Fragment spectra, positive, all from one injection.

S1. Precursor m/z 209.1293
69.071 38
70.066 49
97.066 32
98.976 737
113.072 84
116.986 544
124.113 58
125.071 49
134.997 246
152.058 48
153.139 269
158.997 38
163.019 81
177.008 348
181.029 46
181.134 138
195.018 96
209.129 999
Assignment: Ion formula probably C11H17N2O2+. The call may need more than this one scan. Some main peaks are unassigned, so the spectrum may be mixed. Observed at 7.4 min.

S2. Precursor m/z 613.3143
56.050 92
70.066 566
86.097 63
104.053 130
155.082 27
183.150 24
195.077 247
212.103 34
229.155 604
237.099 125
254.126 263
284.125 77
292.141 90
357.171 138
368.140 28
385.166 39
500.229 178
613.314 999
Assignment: Ion formula probably C26H45N8O7S+. Observed at 7.4 min.
Assigned peaks: 613.314 = C26H45N8O7S+ precursor; 368.140 = C15H22N5O4S+; 292.141 = C13H18N5O3+; 284.125 = C12H18N3O5+; 254.126 = C10H16N5O3+; 237.099 = C10H13N4O3+; 229.155 = C11H21N2O3+; 212.103 = C9H14N3O3+; 155.082 = C7H11N2O2+; 104.053 = C4H10NS+; 86.097 = C5H12N+; 70.066 = C4H8N+; 56.050 = C3H6N+

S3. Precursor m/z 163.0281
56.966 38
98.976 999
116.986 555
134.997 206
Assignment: Likely inorganic or metal-containing ion. Observed at 7.4 min.

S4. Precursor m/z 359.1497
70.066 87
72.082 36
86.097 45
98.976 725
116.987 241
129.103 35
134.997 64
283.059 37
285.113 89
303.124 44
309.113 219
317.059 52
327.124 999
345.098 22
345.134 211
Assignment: Ion formula probably C20H23O6+. Observed at 7.4 min.
Assigned peaks: 345.134 = C19H21O6+ (loss of CH2); 327.124 = C19H19O5+ (loss of CH4O); 309.113 = C19H17O4+ (loss of CH6O2); 303.124 = C17H19O5+ (loss of C3H4O); 285.113 = C17H17O4+ (loss of C3H6O2)

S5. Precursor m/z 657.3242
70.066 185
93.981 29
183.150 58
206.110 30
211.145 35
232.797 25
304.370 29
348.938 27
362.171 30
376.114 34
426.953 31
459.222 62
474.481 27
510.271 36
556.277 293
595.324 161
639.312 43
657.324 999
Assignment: C30H46N6NaO9+; most likely C30H46N6O9 as [M+Na]+. No structure assigned. Likely class: Polypeptides. Observed at 7.5 min.
Assigned peaks: 657.324 = C30H46N6NaO9+ precursor; 639.312 = C30H44N6NaO8+ (loss of H2O); 595.324 = C29H44N6NaO6+ (loss of CH2O3); 556.277 = C26H39N5NaO7+; 376.114 = C15H19N3NaO7+; 362.171 = C16H25N3NaO5+; 211.145 = C11H19N2O2+; 206.110 = C16H14+•; 183.150 = C10H19N2O+; 70.066 = C4H8N+

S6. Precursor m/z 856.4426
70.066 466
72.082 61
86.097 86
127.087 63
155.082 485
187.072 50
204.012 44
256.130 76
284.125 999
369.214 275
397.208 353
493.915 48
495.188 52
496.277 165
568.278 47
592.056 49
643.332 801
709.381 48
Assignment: C37H62N9O14+; most likely C37H61N9O14 as [M+H]+. No structure assigned. Observed at 7.5 min.
Assigned peaks: 643.332 = C28H47N6O11+; 568.278 = C28H42NO11+; 496.277 = C22H42NO11+; 495.188 = C24H31O11+; 397.208 = C17H33O10+; 284.125 = C12H18N3O5+; 256.130 = C11H18N3O4+; 187.072 = C7H11N2O4+; 155.082 = C7H11N2O2+; 127.087 = C6H11N2O+; 86.097 = C5H12N+; 72.082 = C4H10N+; 70.066 = C4H8N+

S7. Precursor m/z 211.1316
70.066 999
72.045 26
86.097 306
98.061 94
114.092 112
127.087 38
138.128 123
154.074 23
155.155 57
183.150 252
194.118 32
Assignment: Fragments with one fitting formula: 138.128 C9H16N+, 86.097 C5H12N+. Formula: undetermined. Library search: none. Observed at 7.5 min.

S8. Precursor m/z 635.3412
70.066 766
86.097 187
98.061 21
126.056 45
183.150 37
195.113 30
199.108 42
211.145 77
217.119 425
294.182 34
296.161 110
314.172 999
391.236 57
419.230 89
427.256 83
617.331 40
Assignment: C30H47N6O9+; most likely C30H46N6O9 as [M+H]+. No structure assigned. Observed at 7.5 min.
Chance of each structure for C30H46N6O9 [M+H]+: CC(C)CC(NC(=O)C1CCCN1C(=O)C1CCC(=O)N1)C(=O)N1CCCC1C(=O)N1CCCC1C(=O)NC(C(=O)O)C(C)O (in silico) (12%); something else (88%)
Assigned peaks: 427.256 = C20H35N4O6+; 391.236 = C20H31N4O4+; 314.172 = C14H24N3O5+; 296.161 = C14H22N3O4+; 217.119 = C9H17N2O4+; 211.145 = C11H19N2O2+; 199.108 = C9H15N2O3+; 126.056 = C6H8NO2+; 86.097 = C5H12N+; 70.066 = C4H8N+

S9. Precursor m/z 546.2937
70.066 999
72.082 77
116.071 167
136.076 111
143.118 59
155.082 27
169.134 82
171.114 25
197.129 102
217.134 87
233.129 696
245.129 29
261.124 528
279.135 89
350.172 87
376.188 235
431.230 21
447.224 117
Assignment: Tentatively CC(N)C(=O)NC(C(=O)N1CCCC1C(=O)NC(Cc1ccc(O)cc1)C(=O)N1CCCC1C(=O)O)C(C)C or a related isomer (C27H39N5O7, [M+H]+). Likely class: Polypeptides. Observed at 7.5 min.
Chance of each structure for C27H39N5O7 [M+H]+: CC(N)C(=O)NC(C(=O)N1CCCC1C(=O)NC(Cc1ccc(O)cc1)C(=O)N1CCCC1C(=O)O)C(C)C (34%); something else (66%)
Assigned peaks: 447.224 = C22H31N4O6+ (loss of C5H9NO); 376.188 = C19H26N3O5+; 350.172 = C17H24N3O5+; 279.135 = C14H19N2O4+; 261.124 = C14H17N2O3+; 233.129 = C13H17N2O2+; 217.134 = C13H17N2O+; 197.129 = C10H17N2O2+; 169.134 = C9H17N2O+; 143.118 = C7H15N2O+; 136.076 = C8H10NO+; 116.071 = C5H10NO2+; 72.082 = C4H10N+; 70.066 = C4H8N+

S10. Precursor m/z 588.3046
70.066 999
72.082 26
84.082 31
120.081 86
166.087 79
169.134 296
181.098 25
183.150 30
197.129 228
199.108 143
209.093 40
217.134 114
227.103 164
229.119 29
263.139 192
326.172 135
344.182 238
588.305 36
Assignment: C29H42N5O8+; most likely C29H41N5O8 as [M+H]+. No structure assigned. Likely class: Polypeptides. Observed at 7.5 min.
Chance of each structure for C29H41N5O8 [M+H]+: CC(C)C(NC(=O)C(CCC(=O)O)NC(=O)C1CCCN1C(=O)C(Cc1ccccc1)NC(=O)C1CCCN1)C(=O)O (in silico) (17%); CC(C)C(NC(=O)C(CCC(=O)O)NC(=O)C1CCCN1C(=O)C1CCCN1C(=O)C(N)Cc1ccccc1)C(=O)O (in silico) (5%); something else (78%)
Assigned peaks: 588.305 = C29H42N5O8+ precursor; 344.182 = C15H26N3O6+; 326.172 = C15H24N3O5+; 263.139 = C14H19N2O3+; 227.103 = C10H15N2O4+; 217.134 = C13H17N2O+; 199.108 = C9H15N2O3+; 197.129 = C10H17N2O2+; 169.134 = C9H17N2O+; 166.087 = C9H12NO2+; 120.081 = C8H10N+; 70.066 = C4H8N+

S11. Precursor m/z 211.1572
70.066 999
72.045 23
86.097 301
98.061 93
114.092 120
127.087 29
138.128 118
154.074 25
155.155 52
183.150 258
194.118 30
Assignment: Fragments with one fitting formula: 155.155 C9H19N2+, 138.128 C9H16N+, 114.092 C6H12NO+, 98.061 C5H8NO+, 86.097 C5H12N+. Formula: undetermined. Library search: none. Observed at 7.5 min.

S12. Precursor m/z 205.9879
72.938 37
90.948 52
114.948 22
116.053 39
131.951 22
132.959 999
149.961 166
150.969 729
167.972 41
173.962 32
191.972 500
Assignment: Likely inorganic or metal-containing ion. Observed at 7.5 min.

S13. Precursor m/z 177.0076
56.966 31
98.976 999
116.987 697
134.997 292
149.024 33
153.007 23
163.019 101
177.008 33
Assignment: Probably not a sample metabolite as such: calcium adduct ion, CaC4H9O5+. Observed at 7.5 min.

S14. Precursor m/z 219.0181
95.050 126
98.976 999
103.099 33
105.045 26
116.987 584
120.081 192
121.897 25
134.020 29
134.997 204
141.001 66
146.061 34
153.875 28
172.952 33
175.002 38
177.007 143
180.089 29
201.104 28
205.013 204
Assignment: Neutral losses: C2H2O to 177.007. Formula candidates: C4H13O6P2+, score 0.11. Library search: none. Observed at 7.5 min.

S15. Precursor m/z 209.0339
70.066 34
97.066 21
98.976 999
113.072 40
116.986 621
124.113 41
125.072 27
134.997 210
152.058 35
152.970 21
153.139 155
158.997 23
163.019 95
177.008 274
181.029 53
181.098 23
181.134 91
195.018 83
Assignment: Probably not a sample metabolite as such: calcium adduct ion, CaC5H13O6+. Observed at 7.5 min.

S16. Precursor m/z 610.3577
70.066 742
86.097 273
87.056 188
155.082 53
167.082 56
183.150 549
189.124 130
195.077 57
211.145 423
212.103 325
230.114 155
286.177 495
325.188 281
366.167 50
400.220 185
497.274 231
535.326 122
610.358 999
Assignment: Tentatively CCC(C)C(N)C(=O)N1CCCC1C(=O)NC(CC(N)=O)C(=O)N1CCCC1C(=O)NC(C(=O)NCC(=O)O)C(C)CC or a related isomer (C28H47N7O8, [M+H]+). Observed at 7.5 min.
Assigned peaks: 610.358 = C28H48N7O8+ precursor; 535.326 = C26H43N6O6+ (loss of C2H5NO2); 497.274 = C22H37N6O7+; 400.220 = C17H30N5O6+; 366.167 = C17H24N3O6+; 325.188 = C15H25N4O4+; 286.177 = C13H24N3O4+; 230.114 = C9H16N3O4+; 212.103 = C9H14N3O3+; 211.145 = C11H19N2O2+; 195.077 = C9H11N2O3+; 189.124 = C8H17N2O3+; 183.150 = C10H19N2O+; 167.082 = C8H11N2O2+; 155.082 = C7H11N2O2+; 87.056 = C3H7N2O+; 86.097 = C5H12N+; 70.066 = C4H8N+

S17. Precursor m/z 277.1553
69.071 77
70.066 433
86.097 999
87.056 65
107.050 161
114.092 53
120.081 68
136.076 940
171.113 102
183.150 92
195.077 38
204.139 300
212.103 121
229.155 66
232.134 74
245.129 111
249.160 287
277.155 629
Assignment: C15H21N2O3+; most likely C15H20N2O3 as [M+H]+. No structure assigned. Likely class: Carboxylic acids and derivatives. Observed at 7.6 min.
Assigned peaks: 277.155 = C15H21N2O3+ precursor; 249.160 = C14H21N2O2+ (loss of CO); 245.129 = C14H17N2O2+ (loss of CH4O); 232.134 = C14H18NO2+ (loss of CH3NO); 204.139 = C13H18NO+ (loss of C2H3NO2); 171.113 = C8H15N2O2+; 136.076 = C8H10NO+; 120.081 = C8H10N+; 114.092 = C6H12NO+; 107.050 = C7H7O+; 87.056 = C3H7N2O+; 86.097 = C5H12N+; 70.066 = C4H8N+; 69.071 = C5H9+

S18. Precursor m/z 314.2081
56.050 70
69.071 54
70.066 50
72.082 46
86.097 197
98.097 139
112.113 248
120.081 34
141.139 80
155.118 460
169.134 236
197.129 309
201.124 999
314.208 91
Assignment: C15H28N3O4+; most likely C15H27N3O4 as [M+H]+. No structure assigned. Likely class: Carboxylic acids and derivatives. Observed at 7.6 min.
Assigned peaks: 314.208 = C15H28N3O4+ precursor; 201.124 = C9H17N2O3+; 197.129 = C10H17N2O2+; 169.134 = C9H17N2O+; 155.118 = C8H15N2O+; 141.139 = C8H17N2+; 112.113 = C7H14N+; 98.097 = C6H12N+; 86.097 = C5H12N+; 72.082 = C4H10N+; 70.066 = C4H8N+; 69.071 = C5H9+; 56.050 = C3H6N+

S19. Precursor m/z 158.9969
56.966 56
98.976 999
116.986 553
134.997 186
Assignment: Likely inorganic or metal-containing ion. Observed at 7.6 min.

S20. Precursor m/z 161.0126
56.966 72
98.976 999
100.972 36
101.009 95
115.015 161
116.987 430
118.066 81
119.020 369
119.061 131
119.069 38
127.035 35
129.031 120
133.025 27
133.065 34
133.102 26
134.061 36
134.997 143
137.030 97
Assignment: Probably not a sample metabolite as such: magnesium adduct ion, MgC4H9O3S+. Observed at 7.6 min.

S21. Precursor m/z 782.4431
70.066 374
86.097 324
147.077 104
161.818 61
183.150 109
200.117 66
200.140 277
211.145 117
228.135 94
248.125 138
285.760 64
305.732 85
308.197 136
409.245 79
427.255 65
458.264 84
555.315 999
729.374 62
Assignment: Tentatively CCC(C)C(NC(=O)C(N)CC(N)=O)C(=O)N1CCCC1C(=O)N1CCCC1C(=O)NC(CC(C)C)C(=O)NC(C(=O)NC(CCC(N)=O)C(=O)O)C(C)O or a related isomer (C35H59N9O11, [M+H]+). Likely class: Polypeptides. Observed at 7.6 min.
Assigned peaks: 427.255 = C19H39O10+; 308.197 = C16H26N3O3+; 248.125 = C9H18N3O5+; 228.135 = C10H18N3O3+; 211.145 = C11H19N2O2+; 200.140 = C9H18N3O2+; 183.150 = C10H19N2O+; 147.077 = C5H11N2O3+; 86.097 = C5H12N+; 70.066 = C4H8N+

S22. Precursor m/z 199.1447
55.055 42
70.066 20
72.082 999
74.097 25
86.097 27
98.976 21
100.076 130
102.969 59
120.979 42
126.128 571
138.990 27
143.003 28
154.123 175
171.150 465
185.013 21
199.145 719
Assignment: Tentatively 3,6-Diisopropylpiperazine-2,5-dione, CC(C)C1NC(=O)C(C(C)C)NC1=O or a related isomer (C10H18N2O2, [M+H]+). Likely class: Carboxylic acids and derivatives. Observed at 7.6 min.
Chance of each structure for C10H18N2O2 [M+H]+: 3,6-Diisopropylpiperazine-2,5-dione, CC(C)C1NC(=O)C(C(C)C)NC1=O (52%); something else (48%)
Assigned peaks: 199.145 = C10H19N2O2+ precursor; 171.150 = C9H19N2O+ (loss of CO); 154.123 = C9H16NO+ (loss of CH3NO); 126.128 = C8H16N+ (loss of C2H3NO2); 100.076 = C5H10NO+ (loss of C5H9NO); 72.082 = C4H10N+; 55.055 = C4H7+

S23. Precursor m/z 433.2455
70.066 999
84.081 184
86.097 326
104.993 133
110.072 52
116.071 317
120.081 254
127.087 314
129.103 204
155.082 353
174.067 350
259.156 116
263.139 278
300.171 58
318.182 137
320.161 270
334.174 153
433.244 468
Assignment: C22H33N4O5+; most likely C22H32N4O5 as [M+H]+. No structure assigned. Likely class: Carboxylic acids and derivatives. This scan alone may not settle the call. Observed at 7.6 min.
Chance of each structure for C22H32N4O5 [M+H]+: CC(=O)NC(CCCCN)C(=O)NC(Cc1ccccc1)C(=O)N1CCCC1C(=O)O (in silico) (14%); something else (86%)
Assigned peaks: 433.244 = C22H33N4O5+ precursor; 320.161 = C16H22N3O4+; 318.182 = C17H24N3O3+; 300.171 = C17H22N3O2+; 263.139 = C14H19N2O3+; 174.067 = C9H8N3O+; 155.082 = C7H11N2O2+; 129.103 = C6H13N2O+; 127.087 = C6H11N2O+; 120.081 = C8H10N+; 116.071 = C5H10NO2+; 110.072 = C5H8N3+; 86.097 = C5H12N+; 84.081 = C5H10N+; 70.066 = C4H8N+

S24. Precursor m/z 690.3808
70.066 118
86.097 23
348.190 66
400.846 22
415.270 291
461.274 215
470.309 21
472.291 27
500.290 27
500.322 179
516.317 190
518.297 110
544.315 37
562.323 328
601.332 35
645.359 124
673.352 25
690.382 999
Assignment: Tentatively CCC(C)C(N)C(=O)N1CCCC1C(=O)N1CCCC1C(=O)NC(CC(C)C)C(=O)NC(C(=O)NC(CCC(N)=O)C(=O)O)C(C)O or a related isomer (C31H53N7O9, [M+Na]+). Likely class: Polypeptides. Another ion of the same compound would help confirm this. Observed at 7.6 min.
Assigned peaks: 690.382 = C31H53N7NaO9+ precursor; 645.359 = C30H50N6NaO8+ (loss of CH3NO); 544.315 = C28H42N5O6+; 348.190 = C16H27N3NaO4+; 86.097 = C5H12N+; 70.066 = C4H8N+

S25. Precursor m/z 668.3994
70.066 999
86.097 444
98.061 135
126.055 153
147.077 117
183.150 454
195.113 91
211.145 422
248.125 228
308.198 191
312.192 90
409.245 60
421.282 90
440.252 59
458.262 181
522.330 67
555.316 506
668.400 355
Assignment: Tentatively CCC(C)C(N)C(=O)N1CCCC1C(=O)N1CCCC1C(=O)NC(CC(C)C)C(=O)NC(C(=O)NC(CCC(N)=O)C(=O)O)C(C)O or a related isomer (C31H53N7O9, [M+H]+). Likely class: Polypeptides. Observed at 7.6 min.
Chance of each structure for C31H53N7O9 [M+H]+: CCC(C)C(N)C(=O)N1CCCC1C(=O)N1CCCC1C(=O)NC(CC(C)C)C(=O)NC(C(=O)NC(CCC(N)=O)C(=O)O)C(C)O (20%); something else (80%)
Assigned peaks: 668.400 = C31H54N7O9+ precursor; 555.316 = C25H43N6O8+; 522.330 = C26H44N5O6+; 458.262 = C20H36N5O7+; 440.252 = C20H34N5O6+; 312.192 = C15H26N3O4+; 308.198 = C16H26N3O3+; 248.125 = C9H18N3O5+; 211.145 = C11H19N2O2+; 195.113 = C10H15N2O2+; 183.150 = C10H19N2O+; 147.077 = C5H11N2O3+; 126.055 = C6H8NO2+; 98.061 = C5H8NO+; 86.097 = C5H12N+; 70.066 = C4H8N+

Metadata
Species: Bacillus amyloliquefaciens
Mass spectrometer: Q Exactive
Preparation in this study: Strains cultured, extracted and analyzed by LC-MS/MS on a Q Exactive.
Strain: GZYCT-4
Data set: Tiny Earth JGI strains Batch 1
